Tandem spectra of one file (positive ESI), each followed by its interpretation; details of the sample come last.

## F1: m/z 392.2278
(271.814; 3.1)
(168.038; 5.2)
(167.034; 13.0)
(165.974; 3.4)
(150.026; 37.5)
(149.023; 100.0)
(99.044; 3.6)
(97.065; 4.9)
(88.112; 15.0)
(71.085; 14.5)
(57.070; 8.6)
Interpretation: Ion formula probably C18H34NO8+. Another ion of the same compound would help confirm this. (p = 0.71) The spectrum may be mixed. Eluted at 1018 s. CE 30.
Peak formulas, by exact mass: 57.070 C4H9+; 71.085 C5H11+; 88.112 C5H14N+; 97.065 C6H9O+; 149.023 C8H5O3+; 167.034 C8H7O4+

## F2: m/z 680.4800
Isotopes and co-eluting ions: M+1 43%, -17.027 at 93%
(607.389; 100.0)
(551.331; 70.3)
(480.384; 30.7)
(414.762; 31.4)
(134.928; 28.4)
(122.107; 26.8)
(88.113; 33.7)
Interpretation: Ion formula probably C42H67NO4P+. Eluted at 1018 s. CE 30.

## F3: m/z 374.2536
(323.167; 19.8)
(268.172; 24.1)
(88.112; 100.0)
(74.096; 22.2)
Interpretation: Ion formula probably C19H36NO6+. A better scan would help confirm this. (p = 0.86) The spectrum may be mixed. Eluted at 1018 s. CE 30.
Peak formulas, by exact mass: 74.096 C4H12N+; 88.112 C5H14N+

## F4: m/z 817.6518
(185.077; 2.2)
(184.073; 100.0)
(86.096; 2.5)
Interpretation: [M+H]+ of PC 38:1, C46H90NO8P. The selected precursor is its M+1 isotope peak. (p = 0.92) The spectrum may be mixed. Eluted at 1018 s. CE 30.

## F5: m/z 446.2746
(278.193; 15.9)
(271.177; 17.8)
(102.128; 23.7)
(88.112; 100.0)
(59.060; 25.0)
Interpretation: Low-mass fragments fit 102.128 C6H16N+, 88.112 C5H14N+, 59.060 C2H7N2+. The spectrum may be mixed. Eluted at 1018 s. CE 30.

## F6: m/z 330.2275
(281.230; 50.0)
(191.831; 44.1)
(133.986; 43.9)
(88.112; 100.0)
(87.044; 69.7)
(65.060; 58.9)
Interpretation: Ion formula probably C17H32NO5+. A better scan would help confirm this. The spectrum may be mixed. Eluted at 1018 s. CE 30.

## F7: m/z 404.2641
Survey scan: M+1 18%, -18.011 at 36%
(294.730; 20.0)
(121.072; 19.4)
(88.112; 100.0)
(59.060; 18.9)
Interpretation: Ion formula probably C20H38NO7+. A better scan would help confirm this. (p = 0.81). Eluted at 1019 s. CE 30.
Peak formulas, by exact mass: 88.112 C5H14N+

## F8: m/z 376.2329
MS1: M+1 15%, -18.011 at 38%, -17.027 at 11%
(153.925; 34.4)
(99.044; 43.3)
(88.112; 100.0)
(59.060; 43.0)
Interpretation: Ion formula probably C18H34NO7+. A better scan would help confirm this. (p = 0.85). Eluted at 1019 s. CE 30.
Peak formulas, by exact mass: 88.112 C5H14N+; 99.044 C5H7O2+

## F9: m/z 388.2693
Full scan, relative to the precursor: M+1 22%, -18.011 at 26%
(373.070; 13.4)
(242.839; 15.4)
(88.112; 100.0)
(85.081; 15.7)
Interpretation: Ion formula probably C20H38NO6+. (p = 0.68). Eluted at 1019 s. CE 30.
Peak formulas, by exact mass: 88.112 C5H14N+

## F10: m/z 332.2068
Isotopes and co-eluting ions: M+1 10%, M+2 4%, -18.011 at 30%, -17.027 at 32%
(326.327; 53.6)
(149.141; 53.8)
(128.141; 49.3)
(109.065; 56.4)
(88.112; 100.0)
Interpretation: Ion formula probably C16H30NO6+. A better scan would help confirm this. Some main peaks are unassigned, so the spectrum may be mixed. Eluted at 1019 s. CE 30.

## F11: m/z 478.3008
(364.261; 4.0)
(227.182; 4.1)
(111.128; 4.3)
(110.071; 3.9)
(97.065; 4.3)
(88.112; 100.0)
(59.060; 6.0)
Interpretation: Low-mass fragments fit 88.112 C5H14N+, 59.060 C2H7N2+. The spectrum may be mixed. Eluted at 1019 s. CE 30.

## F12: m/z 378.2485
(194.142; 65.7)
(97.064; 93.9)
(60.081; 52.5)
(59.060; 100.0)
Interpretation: Ion formula probably C18H36NO7+. A better scan would help confirm this. Some main peaks are unassigned, so the spectrum may be mixed. The spectrum may be mixed. Eluted at 1020 s. CE 30.

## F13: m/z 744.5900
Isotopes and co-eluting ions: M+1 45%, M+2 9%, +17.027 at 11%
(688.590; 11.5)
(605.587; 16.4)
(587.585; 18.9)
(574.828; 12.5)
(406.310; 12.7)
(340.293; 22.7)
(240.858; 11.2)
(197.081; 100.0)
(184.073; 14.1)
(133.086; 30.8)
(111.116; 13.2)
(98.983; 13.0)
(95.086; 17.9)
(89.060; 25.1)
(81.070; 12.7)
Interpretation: Probably PE 37:0, C42H84NO8P, as [M+H-H2O]+. (p = 0.74). Eluted at 1020 s. CE 30.
Peak formulas, by exact mass: 81.070 C6H9+; 95.086 C7H11+; 98.983 H4O4P+; 111.116 C8H15+; 184.073 C5H15NO4P+; 197.081 C10H13O4+; 406.310 C28H40NO+; 605.587 C40H77O3+

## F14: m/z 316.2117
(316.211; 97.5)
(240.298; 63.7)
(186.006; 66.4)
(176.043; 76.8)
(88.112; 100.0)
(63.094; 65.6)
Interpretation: Ion formula probably C16H30NO5+. A better scan would help confirm this. Some main peaks are unassigned, so the spectrum may be mixed. The spectrum may be mixed. Eluted at 1021 s. CE 30.

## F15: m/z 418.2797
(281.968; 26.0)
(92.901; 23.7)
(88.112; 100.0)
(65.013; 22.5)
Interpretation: Ion formula probably C21H40NO7+. Another ion of the same compound would help confirm this. (p = 0.51) The spectrum may be mixed. Eluted at 1021 s. CE 30.
Peak formulas, by exact mass: 88.112 C5H14N+

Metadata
Sample origin: Caenorhabditis elegans
MS platform: Thermo Orbitrap ID-X Tribrid
Method: positive mode lipidomics, C18
Genotype: osm-8(dr170) mutant
Medium: NGM plates with OP50, 51 mM NaCl
Time: day 1 adult
Material: whole worms (day 1 adults)
This injection: sample source: C.Elegans tissue
Project: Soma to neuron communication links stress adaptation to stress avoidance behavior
